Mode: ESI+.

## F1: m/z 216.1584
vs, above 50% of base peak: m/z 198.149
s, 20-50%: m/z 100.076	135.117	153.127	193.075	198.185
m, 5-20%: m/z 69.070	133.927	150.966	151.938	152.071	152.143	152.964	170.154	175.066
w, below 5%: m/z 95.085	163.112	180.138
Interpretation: Likely formula C11H21NO3 ([M+H]+, ion C11H22NO3+). Estimated probability 0.87. tR 4.1 min.
Annotated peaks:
- 69.070: C5H9+ (C6H13NO3 lost)
- 95.085: C7H11+ (C4H11NO3 lost)
- 100.076: C5H10NO+ (C6H12O2 lost)
- 135.117: C10H15+ (CH7NO3 lost)
- 152.143: C10H18N+ (CH2O2 + H2O lost)
- 153.127: C10H17O+ (CH5NO2 lost)
- 163.112: C11H15O+ (2 H2O + NH3 lost)
- 170.154: C10H20NO+ (CH2O2 lost)
- 180.138: C11H18NO+ (2 H2O lost)
- 198.149: C11H20NO2+ (H2O lost)

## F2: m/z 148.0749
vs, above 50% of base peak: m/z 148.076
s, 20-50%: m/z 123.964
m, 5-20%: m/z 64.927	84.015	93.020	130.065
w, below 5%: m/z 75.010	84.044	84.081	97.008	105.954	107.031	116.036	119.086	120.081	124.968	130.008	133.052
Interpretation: Likely formula C9H9NO ([M+H]+, ion C9H10NO+). tR 4.1 min.

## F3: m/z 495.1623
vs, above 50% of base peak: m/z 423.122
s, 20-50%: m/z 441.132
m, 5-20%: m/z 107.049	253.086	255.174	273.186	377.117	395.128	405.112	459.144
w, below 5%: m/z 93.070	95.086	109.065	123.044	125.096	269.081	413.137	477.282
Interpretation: Best ion formula, uncertain: C27H27O9+. Estimated probability 0.51. tR 4.1 min.
Annotated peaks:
- 107.049: C7H7O+
- 253.086: C16H13O3+
- 377.117: C26H17O3+ (CH10O6 lost)
- 395.128: C26H19O4+ (CH8O5 lost)
- 405.112: C27H17O4+ (H10O5 lost)
- 423.122: C27H19O5+ (H8O4 lost)
- 441.132: C27H21O6+ (3 H2O lost)
- 459.144: C27H23O7+ (2 H2O lost)

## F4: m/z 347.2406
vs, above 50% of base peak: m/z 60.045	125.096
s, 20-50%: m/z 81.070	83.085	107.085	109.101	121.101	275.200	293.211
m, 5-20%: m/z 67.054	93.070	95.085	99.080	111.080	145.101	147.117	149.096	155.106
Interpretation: Likely formula C18H34O6 ([M+H]+, ion C18H35O6+). Estimated probability 0.92. tR 4.1 min.
Annotated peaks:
- 67.054: C5H7+
- 81.070: C6H9+
- 83.085: C6H11+
- 93.070: C7H9+
- 95.085: C7H11+
- 99.080: C6H11O+
- 107.085: C8H11+
- 109.101: C8H13+
- 111.080: C7H11O+
- 121.101: C9H13+
- 125.096: C8H13O+
- 145.101: C11H13+
- 147.117: C11H15+
- 149.096: C10H13O+ (C8H22O5 lost)
- 155.106: C9H15O2+ (C9H20O4 lost)
- 275.200: C18H27O2+ (H8O4 lost)
- 293.211: C18H29O3+ (3 H2O lost)

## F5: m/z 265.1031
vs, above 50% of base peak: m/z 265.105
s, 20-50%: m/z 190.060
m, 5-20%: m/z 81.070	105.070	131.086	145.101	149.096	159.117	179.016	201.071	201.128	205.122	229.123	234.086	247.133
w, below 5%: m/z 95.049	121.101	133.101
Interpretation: Ion formula C12H18NaO5+; adduct and structure open. A better scan would help confirm this. Estimated probability 0.90. tR 4.2 min.
Annotated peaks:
- 81.070: C6H9+ (C6H9NaO5 lost)
- 95.049: C6H7O+ (C6H11NaO4 lost)
- 105.070: C8H9+ (C4H9NaO5 lost)
- 121.101: C9H13+ (C3H5NaO5 lost)
- 131.086: C10H11+ (C2H7NaO5 lost)
- 133.101: C10H13+ (C2H5NaO5 lost)
- 145.101: C11H13+ (CH5NaO5 lost)
- 149.096: C10H13O+ (C2H5NaO4 lost)
- 190.060: C9H11NaO3+•
- 234.086: C11H15NaO4+•
- 265.105: C12H18NaO5+ (precursor)

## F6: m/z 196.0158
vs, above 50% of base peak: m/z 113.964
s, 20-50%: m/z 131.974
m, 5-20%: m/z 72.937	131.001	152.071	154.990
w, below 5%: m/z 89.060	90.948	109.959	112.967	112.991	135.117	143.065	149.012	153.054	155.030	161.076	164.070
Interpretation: Probably not a sample metabolite as such: iron adduct ion, FeC6H10N3O+. Estimated probability 0.86. tR 4.2 min.

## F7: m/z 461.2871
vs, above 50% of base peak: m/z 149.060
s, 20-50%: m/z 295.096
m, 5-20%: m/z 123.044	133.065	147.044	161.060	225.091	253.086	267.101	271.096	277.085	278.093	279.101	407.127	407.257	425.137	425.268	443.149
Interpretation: Best ion formula, uncertain: C27H41O6+. Estimated probability 0.76. tR 4.2 min.
Annotated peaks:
- 123.044: C7H7O2+
- 133.065: C9H9O+
- 147.044: C9H7O2+
- 149.060: C9H9O2+
- 161.060: C10H9O2+
- 225.091: C15H13O2+
- 253.086: C16H13O3+
- 407.257: C27H35O3+ (3 H2O lost)
- 425.268: C27H37O4+ (2 H2O lost)

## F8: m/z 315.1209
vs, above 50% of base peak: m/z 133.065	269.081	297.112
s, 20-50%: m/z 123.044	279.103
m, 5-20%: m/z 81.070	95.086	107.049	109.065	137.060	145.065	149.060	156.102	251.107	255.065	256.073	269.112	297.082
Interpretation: Tentatively 6-Hydroxyenterolactone, O=C1OCC(Cc2cccc(O)c2)C1Cc1cc(O)ccc1O or a related isomer (C18H18O5, [M+H]+). Estimated probability 0.51. tR 4.2 min.
Ranked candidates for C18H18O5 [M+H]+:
- 5-Hydroxyenterolactone, O=C1OCC(Cc2cccc(O)c2)C1Cc1cc(O)cc(O)c1, p=0.16
- 6-Hydroxyenterolactone, O=C1OCC(Cc2cccc(O)c2)C1Cc1cc(O)ccc1O, p=0.12
- 4-Hydroxyenterolactone, O=C1OCC(Cc2cccc(O)c2)C1Cc1ccc(O)c(O)c1, p=0.10
- 2-Hydroxyenterolactone, O=C1OCC(Cc2cccc(O)c2)C1Cc1cccc(O)c1O, p=0.10
- 4'-Hydroxyenterolactone, O=C1OCC(Cc2ccc(O)c(O)c2)C1Cc1cccc(O)c1, p=0.06
- not listed, p=0.46
Annotated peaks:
- 81.070: C6H9+
- 95.086: C7H11+
- 107.049: C7H7O+
- 109.065: C7H9O+
- 123.044: C7H7O2+ (C11H12O3 lost)
- 133.065: C9H9O+ (C9H10O4 lost)
- 137.060: C8H9O2+ (C10H10O3 lost)
- 145.065: C10H9O+ (C8H10O4 lost)
- 149.060: C9H9O2+ (C9H10O3 lost)
- 251.107: C17H15O2+ (CH2O2 + H2O lost)
- 255.065: C15H11O4+ (C3H8O lost)
- 256.073: C15H12O4+•
- 269.081: C16H13O4+ (C2H6O lost)
- 279.103: C18H15O3+ (2 H2O lost)
- 297.112: C18H17O4+ (H2O lost)

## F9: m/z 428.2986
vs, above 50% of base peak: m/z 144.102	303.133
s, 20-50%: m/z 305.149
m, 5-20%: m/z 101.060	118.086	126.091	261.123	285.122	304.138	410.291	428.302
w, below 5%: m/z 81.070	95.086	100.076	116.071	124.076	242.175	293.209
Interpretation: Best ion formula, uncertain: C23H42NO6+. Estimated probability 0.88. tR 4.2 min.
Annotated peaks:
- 100.076: C5H10NO+
- 101.060: C5H9O2+
- 118.086: C5H12NO2+
- 126.091: C7H12NO+
- 144.102: C7H14NO2+
- 410.291: C23H40NO5+ (H2O lost)
- 428.302: C23H42NO6+ (precursor)

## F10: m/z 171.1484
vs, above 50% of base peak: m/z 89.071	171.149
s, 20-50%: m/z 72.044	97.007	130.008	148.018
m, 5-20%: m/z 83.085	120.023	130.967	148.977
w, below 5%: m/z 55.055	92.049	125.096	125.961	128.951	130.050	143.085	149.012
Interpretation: Likely formula C9H18N2O ([M+H]+, ion C9H19N2O+). tR 4.3 min.

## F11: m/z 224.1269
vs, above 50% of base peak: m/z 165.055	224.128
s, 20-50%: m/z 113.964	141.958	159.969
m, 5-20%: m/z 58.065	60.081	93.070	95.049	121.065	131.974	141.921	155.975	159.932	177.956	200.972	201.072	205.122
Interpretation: Ion formula C12H18NO3+; adduct and structure open. tR 4.3 min.

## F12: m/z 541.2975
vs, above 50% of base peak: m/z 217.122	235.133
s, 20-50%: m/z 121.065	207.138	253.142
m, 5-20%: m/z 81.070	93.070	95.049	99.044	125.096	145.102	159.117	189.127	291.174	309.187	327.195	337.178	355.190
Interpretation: Best ion formula, uncertain: C28H45O10+. Estimated probability 0.63. tR 4.3 min.
Annotated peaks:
- 81.070: C6H9+
- 93.070: C7H9+
- 95.049: C6H7O+
- 99.044: C5H7O2+
- 121.065: C8H9O+
- 125.096: C8H13O+
- 145.102: C11H13+
- 159.117: C12H15+
- 189.127: C13H17O+
- 207.138: C13H19O2+
- 217.122: C14H17O2+
- 235.133: C14H19O3+
- 291.174: C21H23O+

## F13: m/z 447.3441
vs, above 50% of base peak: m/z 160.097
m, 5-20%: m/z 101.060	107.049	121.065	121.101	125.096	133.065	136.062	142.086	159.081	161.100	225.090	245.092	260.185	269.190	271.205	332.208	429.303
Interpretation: Best ion formula, uncertain: C28H47O4+. A better scan would help confirm this. Some main peaks are unassigned, so the spectrum may be mixed. tR 4.3 min.

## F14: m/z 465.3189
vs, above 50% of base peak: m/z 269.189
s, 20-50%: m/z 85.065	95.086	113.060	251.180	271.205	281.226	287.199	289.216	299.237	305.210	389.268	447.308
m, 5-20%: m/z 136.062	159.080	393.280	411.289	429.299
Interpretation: Best ion formula, uncertain: C27H45O6+. Likely class: Steroids and steroid derivatives. Estimated probability 0.81. tR 4.3 min.
Ranked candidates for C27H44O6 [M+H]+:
- atroviolacegenin, CC1C2C(CC3C4CC(O)C5CC(O)C(O)CC5(C)C4CCC32C)OC12CCC(CO)CO2, p=0.17
- CC1COC2(OC3CC4C5CC(O)C6CC(O)CCC6(C)C5C(O)CC4(C)C3C2C)C(O)C1, p=0.06
- not listed, p=0.77
Annotated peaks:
- 85.065: C5H9O+
- 95.086: C7H11+
- 113.060: C6H9O2+
- 159.080: C11H11O+
- 251.180: C19H23+
- 271.205: C19H27O+ (C8H18O5 lost)
- 287.199: C19H27O2+ (C8H18O4 lost)
- 289.216: C19H29O2+ (C8H16O4 lost)
- 299.237: C21H31O+ (C6H14O5 lost)
- 305.210: C19H29O3+ (C8H16O3 lost)
- 389.268: C24H37O4+ (C3H8O2 lost)
- 411.289: C27H39O3+ (3 H2O lost)
- 429.299: C27H41O4+ (2 H2O lost)
- 447.308: C27H43O5+ (H2O lost)

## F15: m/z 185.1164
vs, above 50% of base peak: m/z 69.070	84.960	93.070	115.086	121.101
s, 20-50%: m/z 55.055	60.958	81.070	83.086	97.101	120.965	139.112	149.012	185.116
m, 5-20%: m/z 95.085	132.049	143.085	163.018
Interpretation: Ion formula C10H17O3+; adduct and structure open. Estimated probability 1.00. tR 4.4 min.
Ranked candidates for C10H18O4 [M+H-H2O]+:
- Sebacic acid, O=C(O)CCCCCCCCC(=O)O, p=0.35
- not listed, p=0.65
Annotated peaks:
- 55.055: C4H7+ (C6H10O3 lost)
- 69.070: C5H9+ (C5H8O3 lost)
- 81.070: C6H9+ (C4H8O3 lost)
- 83.086: C6H11+ (C4H6O3 lost)
- 93.070: C7H9+ (C3H8O3 lost)
- 95.085: C7H11+ (C3H6O3 lost)
- 97.101: C7H13+ (C3H4O3 lost)
- 121.101: C9H13+ (CH2O2 + H2O lost)
- 139.112: C9H15O+ (CH2O2 lost)
- 185.116: C10H17O3+ (precursor)

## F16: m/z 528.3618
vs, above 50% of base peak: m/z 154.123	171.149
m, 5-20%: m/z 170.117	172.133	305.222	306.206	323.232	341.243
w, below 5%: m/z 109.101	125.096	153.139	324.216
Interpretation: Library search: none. Tentative formulas, best first: C27H50N3O7+ (score 0.23, explains 100%). Low-mass fragments fit 171.149 C9H19N2O+, 170.117 C9H16NO2+, 154.123 C9H16NO+. tR 4.4 min.

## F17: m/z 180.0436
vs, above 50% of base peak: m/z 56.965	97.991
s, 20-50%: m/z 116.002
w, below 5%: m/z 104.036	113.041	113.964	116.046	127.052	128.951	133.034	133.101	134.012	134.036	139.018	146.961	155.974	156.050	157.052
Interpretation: Probably not a sample metabolite as such: calcium adduct ion, CaC6H10N3O+. Estimated probability 0.94. tR 4.4 min.

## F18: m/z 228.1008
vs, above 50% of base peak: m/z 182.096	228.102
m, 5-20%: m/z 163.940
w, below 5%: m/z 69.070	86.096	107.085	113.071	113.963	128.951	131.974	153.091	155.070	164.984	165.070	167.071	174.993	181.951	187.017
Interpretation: Best ion formula, uncertain: C14H14NO2+. Estimated probability 0.65. tR 4.4 min.
Annotated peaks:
- 182.096: C13H12N+ (CH2O2 lost)
- 228.102: C14H14NO2+ (precursor)

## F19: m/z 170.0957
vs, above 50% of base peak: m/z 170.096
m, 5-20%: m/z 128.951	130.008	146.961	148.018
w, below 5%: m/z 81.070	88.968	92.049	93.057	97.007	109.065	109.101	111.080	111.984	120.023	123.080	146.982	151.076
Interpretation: Best ion formula, uncertain: C12H12N+. tR 4.4 min.

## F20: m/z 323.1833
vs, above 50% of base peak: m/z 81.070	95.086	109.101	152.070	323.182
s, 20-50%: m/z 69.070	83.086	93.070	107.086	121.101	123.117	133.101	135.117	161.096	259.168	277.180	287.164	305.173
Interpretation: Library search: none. No formula scored well. Precursor loses H2O to 305.173, 2 H2O to 287.164, CH2O2 to 277.180, CH2O2 + H2O to 259.168. Low-mass fragments fit 135.117 C10H15+, 133.101 C10H13+, 123.117 C9H15+, 121.101 C9H13+, 109.101 C8H13+, 107.086 C8H11+, 95.086 C7H11+, 93.070 C7H9+, 83.086 C6H11+, 81.070 C6H9+, 69.070 C5H9+. tR 4.4 min.

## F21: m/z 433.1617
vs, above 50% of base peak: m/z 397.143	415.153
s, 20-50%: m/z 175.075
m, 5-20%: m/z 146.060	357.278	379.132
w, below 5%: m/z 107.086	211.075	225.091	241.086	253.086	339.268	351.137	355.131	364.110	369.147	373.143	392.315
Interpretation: Best ion formula, uncertain: C26H25O6+. A better scan would help confirm this. Estimated probability 0.74. tR 4.4 min.
Annotated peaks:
- 175.075: C11H11O2+
- 379.132: C26H19O3+ (3 H2O lost)
- 397.143: C26H21O4+ (2 H2O lost)
- 415.153: C26H23O5+ (H2O lost)

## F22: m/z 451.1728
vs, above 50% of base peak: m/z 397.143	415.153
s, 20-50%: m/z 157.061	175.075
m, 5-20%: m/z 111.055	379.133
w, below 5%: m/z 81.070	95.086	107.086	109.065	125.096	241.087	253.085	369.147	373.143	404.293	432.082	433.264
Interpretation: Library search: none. Tentative formulas, best first: C18H31N2O9S+ (score 0.46, explains 90%). Precursor loses 2 H2O to 415.153, 3 H2O to 397.143. Low-mass fragments fit 157.061 C6H9N2O3+, 111.055 C5H7N2O+. tR 4.4 min.

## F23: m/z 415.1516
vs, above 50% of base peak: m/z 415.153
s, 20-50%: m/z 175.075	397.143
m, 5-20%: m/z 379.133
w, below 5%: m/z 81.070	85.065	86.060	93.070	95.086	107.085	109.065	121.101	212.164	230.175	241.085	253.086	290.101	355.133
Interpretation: Best ion formula, uncertain: C26H23O5+. Estimated probability 0.66. tR 4.5 min.
Annotated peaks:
- 95.086: C7H11+
- 107.085: C8H11+
- 109.065: C7H9O+
- 175.075: C11H11O2+
- 241.085: C15H13O3+ (C11H10O2 lost)
- 253.086: C16H13O3+ (C10H10O2 lost)
- 355.133: C24H19O3+ (C2H4O2 lost)
- 379.133: C26H19O3+ (2 H2O lost)
- 397.143: C26H21O4+ (H2O lost)
- 415.153: C26H23O5+ (precursor)

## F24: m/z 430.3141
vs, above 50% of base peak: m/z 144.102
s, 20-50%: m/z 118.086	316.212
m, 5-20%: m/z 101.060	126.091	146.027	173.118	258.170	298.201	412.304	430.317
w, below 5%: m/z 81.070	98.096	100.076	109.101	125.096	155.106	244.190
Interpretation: Likely the lipid CAR 16:1;O2 (C23H43NO6, [M+H]+). A better scan would help confirm this. Estimated probability 0.73. tR 4.5 min.
Annotated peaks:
- 100.076: C5H10NO+
- 101.060: C5H9O2+
- 109.101: C8H13+
- 118.086: C5H12NO2+
- 126.091: C7H12NO+
- 144.102: C7H14NO2+
- 173.118: C9H17O3+
- 258.170: C13H24NO4+ (C10H20O2 lost)
- 298.201: C16H28NO4+ (C7H16O2 lost)
- 316.212: C16H30NO5+ (C7H14O lost)
- 412.304: C23H42NO5+ (H2O lost)
- 430.317: C23H44NO6+ (precursor)

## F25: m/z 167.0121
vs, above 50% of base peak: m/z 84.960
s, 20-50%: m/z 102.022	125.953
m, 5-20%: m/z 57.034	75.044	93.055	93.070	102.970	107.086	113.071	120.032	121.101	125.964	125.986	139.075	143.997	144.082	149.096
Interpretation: Probably not a sample metabolite as such: calcium adduct ion, CaC5H7N2O2+. Estimated probability 0.60. tR 4.5 min.

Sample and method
Organism or sample type: Capra hircus
MS platform: Q Exactive
Study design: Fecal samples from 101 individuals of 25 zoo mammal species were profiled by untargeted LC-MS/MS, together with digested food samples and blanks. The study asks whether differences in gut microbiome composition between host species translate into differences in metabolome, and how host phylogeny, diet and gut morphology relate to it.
Material: feces
Method: LC-MS/MS, Q Exactive, DDA
Extract: 50% methanol
Dataset: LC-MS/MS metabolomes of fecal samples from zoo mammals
